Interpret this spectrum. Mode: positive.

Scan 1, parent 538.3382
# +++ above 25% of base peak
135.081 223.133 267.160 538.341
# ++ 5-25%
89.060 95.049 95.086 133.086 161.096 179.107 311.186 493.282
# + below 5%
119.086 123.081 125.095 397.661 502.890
Tentative formulas, best first: C29H48NO8+ (score 0.84, explains 82%). Assuming C29H48NO8+: peaks explained: 311.186 C17H27O5+, 267.160 C15H23O4+, 223.133 C13H19O3+, 179.107 C11H15O2+, 161.096 C11H13O+, 135.081 C9H11O+, 125.095 C8H13O+, 123.081 C8H11O+, 119.086 C9H11+, 95.086 C7H11+, 95.049 C6H7O+. Retention time: 507 s.

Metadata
Source given for the study: environmental samples
Instrument: Q Exactive
Run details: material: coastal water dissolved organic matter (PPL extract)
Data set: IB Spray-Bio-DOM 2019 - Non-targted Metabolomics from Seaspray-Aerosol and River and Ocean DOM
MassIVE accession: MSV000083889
